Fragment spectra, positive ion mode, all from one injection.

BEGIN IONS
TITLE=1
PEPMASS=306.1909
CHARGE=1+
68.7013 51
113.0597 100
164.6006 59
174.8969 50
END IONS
Tentative composition C14H28NO6+. A better scan would help confirm this. Some main peaks are unassigned, so the spectrum may be mixed. Eluted at 27.5 min. Collision energy 30.

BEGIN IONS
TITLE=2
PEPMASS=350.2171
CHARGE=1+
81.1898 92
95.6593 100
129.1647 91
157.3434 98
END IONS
The ion is C16H32NO7+. A better scan would help confirm this. Some main peaks are unassigned, so the spectrum may be mixed. Eluted at 27.5 min. Collision energy 30.

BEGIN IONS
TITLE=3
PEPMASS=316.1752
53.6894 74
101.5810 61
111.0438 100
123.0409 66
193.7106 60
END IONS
Tentative composition C15H26NO6+. A better scan would help confirm this. Some main peaks are unassigned, so the spectrum may be mixed. The spectrum may be mixed. Eluted at 27.5 min. Collision energy 30.

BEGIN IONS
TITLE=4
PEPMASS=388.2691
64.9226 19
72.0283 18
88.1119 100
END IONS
Tentative composition C20H38NO6+. A better scan would help confirm this. Estimated probability 0.88. The spectrum may be mixed. Eluted at 27.5 min. Collision energy 30.
Fragment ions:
  m/z 88.1119 C5H14N+

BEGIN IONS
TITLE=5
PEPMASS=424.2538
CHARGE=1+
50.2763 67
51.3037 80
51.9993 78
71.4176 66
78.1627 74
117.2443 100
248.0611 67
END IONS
Tentative composition C19H38NO9+. Another ion of the same compound would help confirm this. Some main peaks are unassigned, so the spectrum may be mixed. Eluted at 27.5 min. Collision energy 30.

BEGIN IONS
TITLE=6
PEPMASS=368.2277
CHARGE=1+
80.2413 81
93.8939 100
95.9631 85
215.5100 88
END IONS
Tentative composition C16H34NO8+. Another ion of the same compound would help confirm this. Some main peaks are unassigned, so the spectrum may be mixed. Eluted at 27.5 min. Collision energy 30.

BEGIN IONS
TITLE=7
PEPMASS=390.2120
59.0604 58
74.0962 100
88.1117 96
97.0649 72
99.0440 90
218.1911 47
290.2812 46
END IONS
Tentative composition C18H32NO8+. Estimated probability 0.53. The spectrum may be mixed. Eluted at 27.5 min. Collision energy 30.
Fragment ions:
  m/z 99.0440 C5H7O2+
  m/z 97.0649 C6H9O+
  m/z 88.1117 C5H14N+
  m/z 74.0962 C4H12N+

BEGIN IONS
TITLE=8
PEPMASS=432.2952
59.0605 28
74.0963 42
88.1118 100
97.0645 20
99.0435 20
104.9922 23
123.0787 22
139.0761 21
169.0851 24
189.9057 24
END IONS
Tentative composition C22H42NO7+. A better scan would help confirm this. Estimated probability 0.71. The spectrum may be mixed. Eluted at 27.5 min. Collision energy 30.
Fragment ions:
  m/z 169.0851 C9H13O3+
  m/z 99.0435 C5H7O2+
  m/z 97.0645 C6H9O+
  m/z 88.1118 C5H14N+
  m/z 74.0963 C4H12N+

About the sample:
Organism: Caenorhabditis elegans
Instrument: Thermo Orbitrap ID-X Tribrid
Sample: medium: NGM plates with OP50, 51 mM NaCl; material: whole worms (day 1 adults); time: day 1 adult; method: positive mode lipidomics, C18; genotype: osm-8(dr170) ptr-23(dr180) double mutant; sample source: C.Elegans tissue
Title: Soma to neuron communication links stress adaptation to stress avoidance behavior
